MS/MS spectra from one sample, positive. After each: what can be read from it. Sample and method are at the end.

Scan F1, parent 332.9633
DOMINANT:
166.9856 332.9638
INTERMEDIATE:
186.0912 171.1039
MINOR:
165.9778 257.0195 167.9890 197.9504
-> The ion at 166.9856 would be the monomer if this is a proton-bound dimer. Formula candidates: C10H6FN2O6S2+ 0.59. If right, neutral C10H5FN2O6S2, [M+H]+. RT = 1243 s

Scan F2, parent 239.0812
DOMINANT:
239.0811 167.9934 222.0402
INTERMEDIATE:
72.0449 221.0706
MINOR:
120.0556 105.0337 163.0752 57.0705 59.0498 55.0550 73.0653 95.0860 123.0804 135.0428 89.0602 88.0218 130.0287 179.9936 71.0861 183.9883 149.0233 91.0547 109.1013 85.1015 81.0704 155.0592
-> The ion is C14H11N2O2+. A better scan would help confirm this. RT = 1233 s

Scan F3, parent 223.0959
DOMINANT:
149.0232 [C8H5O3+ (C4H10O lost)]
INTERMEDIATE:
177.0544 [C10H9O3+ (C2H6O lost)]
MINOR:
150.0266 167.9935
-> [M+H]+ of C12H14O4; probably Diethyl phthalate, CCOC(=O)c1ccccc1C(=O)OCC or a near isomer. RT = 1209 s.
Possible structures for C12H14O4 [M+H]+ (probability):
- 43% Diethyl phthalate, CCOC(=O)c1ccccc1C(=O)OCC
- 57% none of these

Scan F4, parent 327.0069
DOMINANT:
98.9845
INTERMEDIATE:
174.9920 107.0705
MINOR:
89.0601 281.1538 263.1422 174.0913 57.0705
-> Best ion formula, uncertain: C9H19Cl3O4P+. A better scan would help confirm this. RT = 1370 s

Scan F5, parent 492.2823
DOMINANT:
89.0601 [C4H9O2+] 133.0858 [C6H13O3+] 71.0861 [C5H11+]
INTERMEDIATE:
57.0706 [C4H9+] 177.1119 [C8H17O4+]
MINOR:
283.1743 201.1847 [C12H25O2+] 157.1588 [C10H21O+] 395.2971 73.0653 [C4H9O+] 113.1325 [C8H17+] 117.0911 69.0705 239.1484 245.2109 87.0444
-> [M+NH4]+ of C20H42O10S; a weak lead is CCCCCCCCOCCOCCOCCOCCOCCOCCOS(=O)(=O)O or something close to it. Likely class: Organic sulfuric acids and derivatives. RT = 1391 s.
Possible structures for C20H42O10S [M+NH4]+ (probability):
- 42% CCCCCCCCOCCOCCOCCOCCOCCOCCOS(=O)(=O)O
- 58% none of these

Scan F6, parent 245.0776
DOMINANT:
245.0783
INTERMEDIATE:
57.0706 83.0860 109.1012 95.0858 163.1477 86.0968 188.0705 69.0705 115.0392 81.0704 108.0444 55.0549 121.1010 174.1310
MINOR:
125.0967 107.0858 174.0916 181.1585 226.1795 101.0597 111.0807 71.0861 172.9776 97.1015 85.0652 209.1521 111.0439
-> Small ions: 125.0967 C8H13O+, 121.1010 C9H13+, 115.0392 C5H7O3+, 111.0807 C7H11O+, 109.1012 C8H13+, 108.0444 C6H6NO+, 107.0858 C8H11+, 101.0597 C5H9O2+, 95.0858 C7H11+, 86.0968 C5H12N+, 85.0652 C5H9O+, 83.0860 C6H11+, 81.0704 C6H9+, 71.0861 C5H11+, 69.0705 C5H9+, 57.0706 C4H9+, 55.0549 C4H7+. RT = 1220 s

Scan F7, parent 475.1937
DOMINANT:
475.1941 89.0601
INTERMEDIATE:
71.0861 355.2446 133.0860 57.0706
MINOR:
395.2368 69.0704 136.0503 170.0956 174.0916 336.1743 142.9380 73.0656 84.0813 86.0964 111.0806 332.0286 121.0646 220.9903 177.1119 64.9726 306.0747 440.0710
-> Small ions: 133.0860 C6H13O3+, 89.0601 C4H9O2+, 71.0861 C5H11+, 69.0704 C5H9+, 57.0706 C4H9+. RT = 1190 s

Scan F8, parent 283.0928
DOMINANT:
90.0342 [C6H4N+ (C7H7N5O2 lost)] 148.0504 [C7H6N3O+ (C6H5N3O lost)]
INTERMEDIATE:
78.0343 [C5H4N+] 65.0392 [C5H5+] 167.0728
MINOR:
97.0652 81.0340 [C5H5O+] 195.0788 91.0424 135.0427 136.0508 [C6H6N3O+ (C7H5N3O lost)] 92.0499 [C6H6N+ (C7H5N5O2 lost)] 180.0683 166.0648 120.0558 63.0235 167.9931 96.0448 118.0401 115.0755 57.0705 51.0236
-> [M+H]+ of C13H10N6O2; a weak lead is 1-(benzotriazol-1-yloxymethoxy)benzotriazole, c1ccc2c(c1)nnn2OCOn1nnc2ccccc21 or something close to it. RT = 1197 s.
Possible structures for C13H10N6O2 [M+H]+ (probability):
- 43% 1-(benzotriazol-1-yloxymethoxy)benzotriazole, c1ccc2c(c1)nnn2OCOn1nnc2ccccc21
- 6% N,N'-bis(2,1,3-benzoxadiazol-4-yl)methanediamine, c1cc(NCNc2cccc3nonc23)c2nonc2c1
- 51% none of these

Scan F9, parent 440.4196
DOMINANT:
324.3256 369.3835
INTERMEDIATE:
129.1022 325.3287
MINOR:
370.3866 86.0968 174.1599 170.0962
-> Formula candidates: C26H54N3O2+ 0.78. If right, neutral C26H53N3O2, [M+H]+. If C26H54N3O2+: main product ions: 369.3835 C23H49N2O+, 324.3256 C21H42NO+, 129.1022 C6H13N2O+. RT = 1379 s

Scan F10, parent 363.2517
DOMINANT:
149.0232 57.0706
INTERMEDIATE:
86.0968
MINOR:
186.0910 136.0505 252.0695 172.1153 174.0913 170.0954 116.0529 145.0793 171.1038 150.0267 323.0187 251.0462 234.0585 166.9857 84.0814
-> Small ions: 86.0968 C5H12N+, 57.0706 C4H9+. RT = 1234 s

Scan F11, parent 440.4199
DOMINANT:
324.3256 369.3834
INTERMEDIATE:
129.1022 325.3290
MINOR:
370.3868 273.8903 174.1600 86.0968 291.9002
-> Formula candidates: C26H54N3O2+ 0.81. If right, neutral C26H53N3O2, [M+H]+. If C26H54N3O2+: fragment formulas: 369.3834 C23H49N2O+, 324.3256 C21H42NO+, 129.1022 C6H13N2O+. RT = 1236 s

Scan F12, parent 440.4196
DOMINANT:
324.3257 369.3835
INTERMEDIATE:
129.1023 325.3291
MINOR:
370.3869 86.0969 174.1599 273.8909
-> Formula candidates: C26H54N3O2+ 0.79. If right, neutral C26H53N3O2, [M+H]+. If C26H54N3O2+: main product ions: 369.3835 C23H49N2O+, 324.3257 C21H42NO+, 129.1023 C6H13N2O+. RT = 1319 s

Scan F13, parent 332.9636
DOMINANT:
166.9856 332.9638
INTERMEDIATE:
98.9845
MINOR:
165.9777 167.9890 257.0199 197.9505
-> The ion at 166.9856 would be the monomer if this is a proton-bound dimer. Formula candidates: C7H8N2NaO8P2+ 0.09. RT = 1364 s

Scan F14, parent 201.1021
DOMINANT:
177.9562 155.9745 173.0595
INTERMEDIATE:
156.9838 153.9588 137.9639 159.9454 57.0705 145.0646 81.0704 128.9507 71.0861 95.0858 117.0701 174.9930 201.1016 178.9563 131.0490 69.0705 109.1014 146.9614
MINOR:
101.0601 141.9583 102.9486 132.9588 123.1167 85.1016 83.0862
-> Small ions: 123.1167 C9H15+, 117.0701 C9H9+, 85.1016 C6H13+, 83.0862 C6H11+, 81.0704 C6H9+, 71.0861 C5H11+, 69.0705 C5H9+, 57.0705 C4H9+. RT = 1233 s

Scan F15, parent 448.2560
DOMINANT:
89.0601 [C4H9O2+] 133.0858 [C6H13O3+] 71.0861 [C5H11+]
INTERMEDIATE:
57.0706 [C4H9+] 239.1487 [C10H23O6+] 351.2728 177.1119 [C8H17O4+]
MINOR:
201.1848 [C12H25O2+] 73.0654 [C4H9O+] 113.1325 [C8H17+] 157.1582 [C10H21O+] 151.0961 69.0703 120.0554 245.2105 337.0226 307.2462
-> [M+NH4]+ of C18H38O9S; a weak lead is CCCCCCCCOCCOCCOCCOCCOCCOS(=O)(=O)O or something close to it. Likely class: Organic sulfuric acids and derivatives. RT = 1334 s.
Possible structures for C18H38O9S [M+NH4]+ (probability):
- 36% CCCCCCCCOCCOCCOCCOCCOCCOS(=O)(=O)O
- 64% none of these

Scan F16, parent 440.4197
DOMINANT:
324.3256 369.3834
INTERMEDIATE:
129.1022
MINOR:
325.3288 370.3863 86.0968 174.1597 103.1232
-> Formula candidates: C26H54N3O2+ 0.80. If right, neutral C26H53N3O2, [M+H]+. If C26H54N3O2+: fragment formulas: 369.3834 C23H49N2O+, 324.3256 C21H42NO+, 129.1022 C6H13N2O+. RT = 1454 s

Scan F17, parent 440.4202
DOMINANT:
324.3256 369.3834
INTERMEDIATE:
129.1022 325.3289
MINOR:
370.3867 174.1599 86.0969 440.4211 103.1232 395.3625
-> Formula candidates: C26H54N3O2+ 0.80. If right, neutral C26H53N3O2, [M+H]+. If C26H54N3O2+: fragment formulas: 369.3834 C23H49N2O+, 324.3256 C21H42NO+, 174.1599 C8H20N3O+, 129.1022 C6H13N2O+. RT = 1189 s

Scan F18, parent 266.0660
DOMINANT:
167.9934 [C7H6NS2+ (C6H10O lost)]
INTERMEDIATE:
266.0654 [precursor] 248.0559 [C13H14NS2+ (H2O lost)]
MINOR:
81.0703 [C6H9+ (C7H7NOS2 lost)] 168.9966 251.0608
-> [M+H]+ of C13H15NOS2; a weak lead is 2-(1,3-benzothiazol-2-ylsulfanyl)cyclohexan-1-ol, OC1CCCCC1Sc1nc2ccccc2s1 or something close to it. Likely class: Benzothiazoles. RT = 1441 s.
Possible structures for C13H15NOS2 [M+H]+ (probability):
- 46% 2-(1,3-benzothiazol-2-ylsulfanyl)cyclohexan-1-ol, OC1CCCCC1Sc1nc2ccccc2s1
- 54% none of these

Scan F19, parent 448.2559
DOMINANT:
89.0601 [C4H9O2+] 133.0859 [C6H13O3+] 71.0861 [C5H11+]
INTERMEDIATE:
57.0706 [C4H9+] 239.1486 [C10H23O6+] 351.2734 [C18H39O6+ (H3NO3S lost)] 177.1119 [C8H17O4+]
MINOR:
201.1846 [C12H25O2+] 157.1585 [C10H21O+] 113.1326 [C8H17+] 73.0652 151.0961 69.0705 195.1226 245.2102
-> [M+NH4]+ of C18H38O9S; a weak lead is CCCCCCCCOCCOCCOCCOCCOCCOS(=O)(=O)O or something close to it. Likely class: Organic sulfuric acids and derivatives. RT = 1362 s.
Possible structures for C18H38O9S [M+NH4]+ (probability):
- 36% CCCCCCCCOCCOCCOCCOCCOCCOS(=O)(=O)O
- 64% none of these

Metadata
Source given for the study: environmental samples
Run details: method: carboxylic derivatization
Study: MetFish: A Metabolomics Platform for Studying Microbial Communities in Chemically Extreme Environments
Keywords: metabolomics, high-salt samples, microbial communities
